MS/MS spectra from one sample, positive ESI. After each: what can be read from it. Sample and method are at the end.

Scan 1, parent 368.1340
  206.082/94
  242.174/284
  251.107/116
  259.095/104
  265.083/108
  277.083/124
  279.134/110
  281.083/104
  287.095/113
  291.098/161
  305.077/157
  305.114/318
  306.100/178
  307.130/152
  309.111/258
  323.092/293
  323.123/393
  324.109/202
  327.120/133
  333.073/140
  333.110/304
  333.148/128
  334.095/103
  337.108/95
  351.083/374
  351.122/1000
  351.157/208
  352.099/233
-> Reads as metal adduct ion. A better scan would help confirm this. RT = 0.9 min

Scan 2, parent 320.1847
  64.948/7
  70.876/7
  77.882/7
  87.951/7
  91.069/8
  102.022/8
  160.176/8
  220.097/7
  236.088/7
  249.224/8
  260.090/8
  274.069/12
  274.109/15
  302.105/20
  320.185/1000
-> Tentative composition C18H26NO4+. A better scan would help confirm this. RT = 0.7 min

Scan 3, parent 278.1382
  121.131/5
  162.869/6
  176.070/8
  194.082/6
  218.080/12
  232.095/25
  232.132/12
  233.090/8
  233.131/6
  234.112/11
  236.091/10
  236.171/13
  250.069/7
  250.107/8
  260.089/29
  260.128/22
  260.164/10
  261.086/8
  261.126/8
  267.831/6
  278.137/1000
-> Tentative composition C15H20NO4+. RT = 1.0 min

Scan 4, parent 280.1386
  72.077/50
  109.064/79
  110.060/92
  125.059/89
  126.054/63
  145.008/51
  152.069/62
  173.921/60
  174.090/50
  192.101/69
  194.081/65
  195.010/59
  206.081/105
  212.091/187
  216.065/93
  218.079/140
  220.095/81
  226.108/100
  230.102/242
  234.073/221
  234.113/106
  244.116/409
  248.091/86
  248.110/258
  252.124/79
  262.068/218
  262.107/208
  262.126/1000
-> Tentative composition C11H22NO7+. RT = 0.9 min.
Peaks:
- 109.064 C7H9O+
- 110.060 C6H8NO+
- 125.059 C7H9O2+
- 126.054 C6H8NO2+
- 152.069 C8H10NO2+
- 194.081 C10H12NO3+
- 212.091 C10H14NO4+
- 230.102 C10H16NO5+
- 244.116 C11H18NO5+
- 262.126 C11H20NO6+

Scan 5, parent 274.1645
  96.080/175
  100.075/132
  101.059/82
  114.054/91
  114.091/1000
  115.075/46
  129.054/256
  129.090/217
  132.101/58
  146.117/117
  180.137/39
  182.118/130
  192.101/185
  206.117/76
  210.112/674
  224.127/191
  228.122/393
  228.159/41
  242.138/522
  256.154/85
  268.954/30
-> [M+H]+ of C13H23NO5; a weak lead is 6-[(6-methoxy-6-oxohexyl)amino]-6-oxohexanoic acid, COC(=O)CCCCCNC(=O)CCCCC(=O)O or something close to it. RT = 0.8 min.
Peaks:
- 96.080 C6H10N+
- 100.075 C5H10NO+
- 101.059 C5H9O2+
- 114.054 C5H8NO2+
- 114.091 C6H12NO+
- 115.075 C6H11O2+
- 129.054 C6H9O3+
- 129.090 C7H13O2+
- 132.101 C6H14NO2+
- 146.117 C7H16NO2+
- 182.118 C10H16NO2+
- 192.101 C11H14NO2+
- 206.117 C12H16NO2+
- 210.112 C11H16NO3+
- 224.127 C12H18NO3+
- 228.122 C11H18NO4+
- 242.138 C12H20NO4+
Ranked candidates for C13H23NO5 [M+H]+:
- COC(=O)CCCCCNC(=O)CCCC(=O)OC (in silico) 0.11
- 6-[(6-methoxy-6-oxohexyl)amino]-6-oxohexanoic acid, COC(=O)CCCCCNC(=O)CCCCC(=O)O 0.04
- none of these 0.85

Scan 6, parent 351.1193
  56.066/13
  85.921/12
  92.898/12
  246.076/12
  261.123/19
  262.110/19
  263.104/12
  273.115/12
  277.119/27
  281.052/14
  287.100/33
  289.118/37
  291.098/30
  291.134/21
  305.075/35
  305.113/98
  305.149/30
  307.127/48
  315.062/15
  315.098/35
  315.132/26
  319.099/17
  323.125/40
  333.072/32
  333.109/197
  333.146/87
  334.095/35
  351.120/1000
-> Losses from the precursor: H2O to 333.109, 2 H2O to 315.098, CH2O2 to 305.113, C2H4O2 to 291.098. No formula scored well. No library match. RT = 0.9 min

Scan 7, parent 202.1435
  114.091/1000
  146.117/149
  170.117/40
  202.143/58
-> Likely formula C10H19NO3 ([M+H]+, ion C10H20NO3+). RT = 0.8 min.
Peaks:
- 114.091 C6H12NO+
- 146.117 C7H16NO2+
- 170.117 C9H16NO2+
- 202.143 precursor
Ranked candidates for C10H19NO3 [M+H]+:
- methyl 6-(propanoylamino)hexanoate, CCC(=O)NCCCCCC(=O)OC 0.12
- none of these 0.88

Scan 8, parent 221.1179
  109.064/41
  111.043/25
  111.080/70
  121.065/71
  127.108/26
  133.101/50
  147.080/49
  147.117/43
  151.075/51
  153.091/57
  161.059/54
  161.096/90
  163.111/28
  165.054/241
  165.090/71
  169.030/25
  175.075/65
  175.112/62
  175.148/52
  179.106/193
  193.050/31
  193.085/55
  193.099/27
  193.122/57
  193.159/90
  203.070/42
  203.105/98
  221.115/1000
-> Losses from the precursor: C2H2O to 179.106, C2H6O to 175.075, C4H8 to 165.054, C2H4O2 to 161.096. Low-mass fragments fit 165.090 C10H13O2+, 163.111 C11H15O+, 151.075 C9H11O2+, 121.065 C8H9O+, 111.080 C7H11O+, 111.043 C6H7O2+, 109.064 C7H9O+. No formula scored well. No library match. RT = 0.2 min

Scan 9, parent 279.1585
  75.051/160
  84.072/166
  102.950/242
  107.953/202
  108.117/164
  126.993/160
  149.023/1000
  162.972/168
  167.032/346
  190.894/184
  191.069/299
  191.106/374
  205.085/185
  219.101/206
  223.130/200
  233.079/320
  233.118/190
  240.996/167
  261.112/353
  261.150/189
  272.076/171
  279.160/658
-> Likely formula C16H22O4 ([M+H]+, ion C16H23O4+). RT = 0.4 min

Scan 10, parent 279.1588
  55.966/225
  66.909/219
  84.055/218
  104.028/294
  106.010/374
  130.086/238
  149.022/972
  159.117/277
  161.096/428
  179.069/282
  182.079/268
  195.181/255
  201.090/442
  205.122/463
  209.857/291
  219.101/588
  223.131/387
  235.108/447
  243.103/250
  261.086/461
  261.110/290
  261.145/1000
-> Tentative composition C16H23O4+. RT = 0.8 min

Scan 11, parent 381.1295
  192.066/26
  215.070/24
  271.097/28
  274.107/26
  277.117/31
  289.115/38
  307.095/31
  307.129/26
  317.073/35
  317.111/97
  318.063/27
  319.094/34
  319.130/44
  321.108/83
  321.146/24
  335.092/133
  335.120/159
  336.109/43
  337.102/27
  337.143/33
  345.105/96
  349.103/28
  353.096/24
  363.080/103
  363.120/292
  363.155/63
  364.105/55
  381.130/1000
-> Likely formula C20H22O6 ([M+Na]+, ion C20H22NaO6+). RT = 0.9 min

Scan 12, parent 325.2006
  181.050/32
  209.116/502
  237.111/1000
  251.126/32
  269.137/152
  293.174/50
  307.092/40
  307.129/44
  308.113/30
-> Likely formula C18H28O5 ([M+H]+, ion C18H29O5+). RT = 0.8 min.
Peaks:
- 209.116 C12H17O3+
- 237.111 C13H17O4+
- 269.137 C14H21O5+
- 293.174 C17H25O4+

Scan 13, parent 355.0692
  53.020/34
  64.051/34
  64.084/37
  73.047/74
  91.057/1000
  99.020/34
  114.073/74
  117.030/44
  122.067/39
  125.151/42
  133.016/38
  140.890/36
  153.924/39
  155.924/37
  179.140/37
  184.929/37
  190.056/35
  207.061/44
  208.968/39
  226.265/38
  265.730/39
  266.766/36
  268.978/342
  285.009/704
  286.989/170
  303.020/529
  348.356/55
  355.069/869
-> Reads as siloxane background ion. A better scan would help confirm this. RT = 0.2 min

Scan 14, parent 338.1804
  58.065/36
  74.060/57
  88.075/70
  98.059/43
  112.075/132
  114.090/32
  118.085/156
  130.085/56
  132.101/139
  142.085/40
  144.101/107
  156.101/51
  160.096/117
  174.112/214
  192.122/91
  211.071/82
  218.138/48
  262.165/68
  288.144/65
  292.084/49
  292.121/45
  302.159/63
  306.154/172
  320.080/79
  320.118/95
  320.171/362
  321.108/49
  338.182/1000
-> Losses from the precursor: CH4O to 306.154, 2 H2O to 302.159, C6H10O4 to 192.122. Low-mass fragments fit 174.112 C8H16NO3+, 160.096 C7H14NO3+, 156.101 C8H14NO2+, 144.101 C7H14NO2+, 142.085 C7H12NO2+, 132.101 C6H14NO2+, 118.085 C5H12NO2+, 114.090 C6H12NO+, 112.075 C6H10NO+, 98.059 C5H8NO+, 88.075 C4H10NO+, 74.060 C3H8NO+, 58.065 C3H8N+. No formula scored well. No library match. RT = 0.8 min

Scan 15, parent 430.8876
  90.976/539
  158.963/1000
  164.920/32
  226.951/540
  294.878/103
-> Probably not a sample metabolite as such: salt cluster ion, C3H6O11S2F3Na4+. RT = 0.6 min

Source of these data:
Source given for the study: environmental samples
Instrument: Q Exactive
Sample: material: deep seawater dissolved organic matter; setting: GOSHIP cruise, Pacific, deep water (>500 m)
Title: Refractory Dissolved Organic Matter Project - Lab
